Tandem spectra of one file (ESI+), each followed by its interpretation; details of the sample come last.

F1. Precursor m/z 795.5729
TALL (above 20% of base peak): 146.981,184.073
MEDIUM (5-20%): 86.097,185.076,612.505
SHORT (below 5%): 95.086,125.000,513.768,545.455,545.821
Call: Ion formula probably C45H81NO8P+. It comes off at 986 s.

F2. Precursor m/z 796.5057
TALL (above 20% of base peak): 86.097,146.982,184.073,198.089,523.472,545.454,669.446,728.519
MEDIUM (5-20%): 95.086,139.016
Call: By mass alone: 95.086 C7H11+, 86.097 C5H12N+. No confident formula. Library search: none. It comes off at 993 s.

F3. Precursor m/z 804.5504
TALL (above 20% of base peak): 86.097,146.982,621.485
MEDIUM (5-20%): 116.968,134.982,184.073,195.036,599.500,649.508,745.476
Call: Main product ions: 146.982 C2H5NaO4P+, 134.982 CH5NaO4P+, 86.097 C5H12N+. The ion is C44H80NNaO8P+. It comes off at 994 s.

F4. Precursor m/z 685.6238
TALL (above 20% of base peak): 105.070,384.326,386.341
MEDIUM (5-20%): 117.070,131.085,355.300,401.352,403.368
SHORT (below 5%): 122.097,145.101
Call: Fragment formulas: 131.085 C10H11+, 117.070 C9H9+, 105.070 C8H9+. Ion formula probably C44H81N2O3+. It comes off at 995 s.

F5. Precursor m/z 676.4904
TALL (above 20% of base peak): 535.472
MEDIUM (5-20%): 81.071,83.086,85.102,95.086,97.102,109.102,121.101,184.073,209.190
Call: Losses from the precursor: C2H8NO4P to 535.472. Main product ions: 184.073 C5H15NO4P+, 95.086 C7H11+, 83.086 C6H11+, 81.071 C6H9+. The ion is C36H71NO8P+. It comes off at 996 s.

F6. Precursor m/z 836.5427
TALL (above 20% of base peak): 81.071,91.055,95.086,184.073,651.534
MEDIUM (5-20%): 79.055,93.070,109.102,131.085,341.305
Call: Peaks explained: 184.073 C5H15NO4P+, 95.086 C7H11+, 91.055 C7H7+, 81.071 C6H9+. The ion is C46H79NO10P+. Estimated probability 1.00. It comes off at 1000 s.

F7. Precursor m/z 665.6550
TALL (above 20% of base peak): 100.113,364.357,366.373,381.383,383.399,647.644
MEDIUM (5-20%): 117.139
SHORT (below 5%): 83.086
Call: Assigned ions: 117.139 C6H17N2+, 100.113 C6H14N+. Ion C42H85N2O3+, likely [M+H]+ of C42H84N2O3; structure open. It comes off at 1000 s.

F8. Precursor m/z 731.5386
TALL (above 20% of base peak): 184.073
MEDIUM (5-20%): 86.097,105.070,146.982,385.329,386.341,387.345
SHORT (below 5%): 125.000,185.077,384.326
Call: By mass alone: 105.070 C8H9+, 86.097 C5H12N+. No confident formula. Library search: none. It comes off at 1005 s.

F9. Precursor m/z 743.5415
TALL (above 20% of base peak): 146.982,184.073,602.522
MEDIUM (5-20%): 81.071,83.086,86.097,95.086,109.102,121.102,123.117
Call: By mass alone: 109.102 C8H13+, 95.086 C7H11+, 86.097 C5H12N+, 83.086 C6H11+, 81.071 C6H9+. No confident formula. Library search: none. It comes off at 1011 s.

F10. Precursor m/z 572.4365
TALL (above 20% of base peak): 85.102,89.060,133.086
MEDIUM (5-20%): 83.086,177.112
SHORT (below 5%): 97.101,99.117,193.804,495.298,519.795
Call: Peaks explained: 133.086 C6H13O3+, 89.060 C4H9O2+, 85.102 C6H13+. [M+NH4]+ of C28H58O10; a weak lead is CCCCCCCCCCOCCOCCOCCOCCOCCOCCOCCOCCOCCO or something close to it. Estimated probability 0.52. It comes off at 1015 s.
Chance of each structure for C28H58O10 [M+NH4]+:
- 32% CCCCCCCCCCOCCOCCOCCOCCOCCOCCOCCOCCOCCO
- 4% CC(C)CCCCCCCOCCOCCOCCOCCOCCOCCOCCOCCOCCO
- 64% none of these

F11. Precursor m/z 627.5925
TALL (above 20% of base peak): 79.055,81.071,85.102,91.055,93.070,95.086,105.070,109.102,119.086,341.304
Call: By mass alone: 119.086 C9H11+, 95.086 C7H11+, 91.055 C7H7+, 85.102 C6H13+, 81.071 C6H9+. Commonly read as 91.055 (benzyl or tropylium), though other structures fit. No confident formula. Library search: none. It comes off at 1015 s.

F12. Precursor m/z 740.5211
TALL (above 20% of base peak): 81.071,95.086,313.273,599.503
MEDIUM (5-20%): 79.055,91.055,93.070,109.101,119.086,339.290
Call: Losses from the precursor: C2H8NO4P to 599.503. Peaks explained: 339.290 C21H39O3+, 95.086 C7H11+, 81.071 C6H9+. The ion is C41H75NO8P+. Estimated probability 1.00. It comes off at 1018 s.

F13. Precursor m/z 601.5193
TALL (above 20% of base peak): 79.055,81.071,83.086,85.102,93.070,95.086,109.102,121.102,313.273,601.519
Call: Main product ions: 109.102 C8H13+, 95.086 C7H11+, 93.070 C7H9+, 85.102 C6H13+, 83.086 C6H11+, 81.071 C6H9+. Ion formula probably C39H69O4+. Estimated probability 0.78. It comes off at 1021 s.

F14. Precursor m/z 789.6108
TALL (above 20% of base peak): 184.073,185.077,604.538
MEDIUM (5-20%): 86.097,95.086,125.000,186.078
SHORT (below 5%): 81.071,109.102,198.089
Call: By mass alone: 95.086 C7H11+, 86.097 C5H12N+. No confident formula. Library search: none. It comes off at 1022 s.

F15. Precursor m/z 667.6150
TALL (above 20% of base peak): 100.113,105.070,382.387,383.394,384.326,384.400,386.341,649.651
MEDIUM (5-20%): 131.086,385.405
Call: By mass alone: 131.086 C10H11+, 105.070 C8H9+, 100.113 C6H14N+. No confident formula. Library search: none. It comes off at 1024 s.

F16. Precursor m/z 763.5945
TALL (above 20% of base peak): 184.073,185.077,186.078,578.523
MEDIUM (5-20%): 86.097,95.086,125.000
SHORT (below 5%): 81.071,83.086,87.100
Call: Fragments: 184.073 C5H15NO4P+, 125.000 C2H6O4P+, 86.097 C5H12N+. Ion formula probably C41H84N2O8P+. Estimated probability 0.68. It comes off at 1027 s.

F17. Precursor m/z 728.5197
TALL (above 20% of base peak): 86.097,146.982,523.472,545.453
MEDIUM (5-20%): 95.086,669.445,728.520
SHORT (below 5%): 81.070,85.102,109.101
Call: Fragments: 523.472 C31H64NaO4+, 146.982 C2H5NaO4P+, 95.086 C7H11+, 86.097 C5H12N+. Ion C38H76NNaO8P+, likely [M+Na]+ of C38H76NO8P; structure open. Estimated probability 0.92. It comes off at 1028 s.

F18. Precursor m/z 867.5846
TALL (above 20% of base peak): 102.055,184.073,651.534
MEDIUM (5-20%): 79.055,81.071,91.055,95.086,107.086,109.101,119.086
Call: By mass alone: 119.086 C9H11+, 102.055 C4H8NO2+, 95.086 C7H11+, 81.071 C6H9+, 79.055 C6H7+. No confident formula. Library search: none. It comes off at 1029 s.

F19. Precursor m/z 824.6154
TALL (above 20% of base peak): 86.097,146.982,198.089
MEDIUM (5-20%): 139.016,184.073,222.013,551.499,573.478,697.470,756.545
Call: Fragment formulas: 198.089 C6H17NO4P+, 184.073 C5H15NO4P+, 139.016 C3H8O4P+, 86.097 C5H12N+. Ion formula probably C47H87NO8P+. It comes off at 1032 s.

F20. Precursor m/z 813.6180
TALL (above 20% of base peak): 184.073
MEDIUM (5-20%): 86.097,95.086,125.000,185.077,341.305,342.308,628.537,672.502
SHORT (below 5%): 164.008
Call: Tentatively the lipid PC 38:3 (C46H86NO8P, [M+H]+). What was isolated is the M+1 isotope of that ion. Estimated probability 0.68. It comes off at 1033 s.

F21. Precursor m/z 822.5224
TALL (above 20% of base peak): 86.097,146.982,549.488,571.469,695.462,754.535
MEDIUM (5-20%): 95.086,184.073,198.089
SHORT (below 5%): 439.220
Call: By mass alone: 95.086 C7H11+, 86.097 C5H12N+. No confident formula. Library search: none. It comes off at 1033 s.

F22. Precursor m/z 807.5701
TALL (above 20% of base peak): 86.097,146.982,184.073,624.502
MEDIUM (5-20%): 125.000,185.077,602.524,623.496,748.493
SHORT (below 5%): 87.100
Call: Tentatively the lipid PC 38:6 (C46H80NO8P, [M+H]+). What was isolated is the M+1 isotope of that ion. Estimated probability 0.67. It comes off at 1036 s.

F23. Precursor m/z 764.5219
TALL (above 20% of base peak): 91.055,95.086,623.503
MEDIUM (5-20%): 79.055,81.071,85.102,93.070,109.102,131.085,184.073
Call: Fragments: 184.073 C5H15NO4P+, 131.085 C10H11+, 95.086 C7H11+, 93.070 C7H9+, 91.055 C7H7+, 81.071 C6H9+. The ion is C43H75NO8P+. Class: Glycerophospholipids. Estimated probability 1.00. It comes off at 1042 s.

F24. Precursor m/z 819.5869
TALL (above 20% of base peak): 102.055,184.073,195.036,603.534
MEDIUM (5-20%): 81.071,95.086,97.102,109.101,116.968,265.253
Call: By mass alone: 109.101 C8H13+, 102.055 C4H8NO2+, 97.102 C7H13+, 95.086 C7H11+, 81.071 C6H9+. No confident formula. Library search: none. It comes off at 1043 s.

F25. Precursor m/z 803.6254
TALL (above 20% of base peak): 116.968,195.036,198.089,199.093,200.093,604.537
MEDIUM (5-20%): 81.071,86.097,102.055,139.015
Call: By mass alone: 102.055 C4H8NO2+, 86.097 C5H12N+, 81.071 C6H9+. No confident formula. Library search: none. It comes off at 1045 s.

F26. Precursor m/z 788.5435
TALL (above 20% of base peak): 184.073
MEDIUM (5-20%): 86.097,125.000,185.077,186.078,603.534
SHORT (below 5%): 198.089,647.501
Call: Fragment formulas: 184.073 C5H15NO4P+, 125.000 C2H6O4P+, 86.097 C5H12N+. Likely the lipid PS 36:2 (C42H78NO10P, [M+H]+). Estimated probability 0.85. It comes off at 1046 s.

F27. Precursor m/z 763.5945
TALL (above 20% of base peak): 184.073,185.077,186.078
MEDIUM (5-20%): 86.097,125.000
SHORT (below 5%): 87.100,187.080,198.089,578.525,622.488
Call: Assigned ions: 184.073 C5H15NO4P+, 125.000 C2H6O4P+, 86.097 C5H12N+. Ion formula probably C41H84N2O8P+. Estimated probability 0.68. It comes off at 1051 s.

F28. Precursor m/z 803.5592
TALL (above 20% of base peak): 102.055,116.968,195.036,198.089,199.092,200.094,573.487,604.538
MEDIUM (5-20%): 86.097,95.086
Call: By mass alone: 102.055 C4H8NO2+, 95.086 C7H11+, 86.097 C5H12N+. No confident formula. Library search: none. It comes off at 1051 s.

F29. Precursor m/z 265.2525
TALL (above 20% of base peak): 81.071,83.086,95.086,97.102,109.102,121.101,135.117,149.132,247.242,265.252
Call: Losses from the precursor: H2O to 247.242. Peaks explained: 97.102 C7H13+, 95.086 C7H11+, 83.086 C6H11+, 81.071 C6H9+. The ion is C18H33O+. Estimated probability 1.00. It comes off at 1061 s.

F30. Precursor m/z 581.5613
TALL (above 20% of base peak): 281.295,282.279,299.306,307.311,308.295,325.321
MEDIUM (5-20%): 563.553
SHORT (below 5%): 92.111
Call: Ion C36H73N2O3+, likely [M+H]+ of C36H72N2O3; structure open. It comes off at 1063 s.

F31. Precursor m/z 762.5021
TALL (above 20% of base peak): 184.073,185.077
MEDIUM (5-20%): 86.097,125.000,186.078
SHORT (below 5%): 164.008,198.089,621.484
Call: Ion formula probably C41H74NNaO8P+. Estimated probability 0.78. It comes off at 1065 s.

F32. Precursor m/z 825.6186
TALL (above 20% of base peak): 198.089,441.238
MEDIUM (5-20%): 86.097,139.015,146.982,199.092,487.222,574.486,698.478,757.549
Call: Ion formula probably C47H87NO8P+. It comes off at 1065 s.

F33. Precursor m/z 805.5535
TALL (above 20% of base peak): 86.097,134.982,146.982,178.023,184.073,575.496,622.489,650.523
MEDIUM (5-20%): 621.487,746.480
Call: Tentatively the lipid PC 36:4 (C44H80NO8P, [M+Na]+). What was isolated is the M+1 isotope of that ion. Estimated probability 0.61. It comes off at 1066 s.

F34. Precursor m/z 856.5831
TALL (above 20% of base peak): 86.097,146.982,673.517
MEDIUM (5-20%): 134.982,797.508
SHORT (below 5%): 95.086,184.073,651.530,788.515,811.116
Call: Fragments: 146.982 C2H5NaO4P+, 134.982 CH5NaO4P+, 86.097 C5H12N+. Tentatively the lipid PC 40:6 (C48H84NO8P, [M+Na]+). Estimated probability 0.59. It comes off at 1067 s.

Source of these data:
Organism: Homo sapiens
Instrument: Exactive (Thermo Scientific)
Preparation in this study: Lipids extracted from cells, resuspended in chloroform/methanol 2:1; Ultimate 3000 UHPLC, Accucore C18 reverse phase column, Q Exactive Orbitrap, positive ESI, m/z 250-1800.
This injection: extract: chloroform/methanol; treatment: untreated control; material: hepatoma cells; strain: HepG2
Project: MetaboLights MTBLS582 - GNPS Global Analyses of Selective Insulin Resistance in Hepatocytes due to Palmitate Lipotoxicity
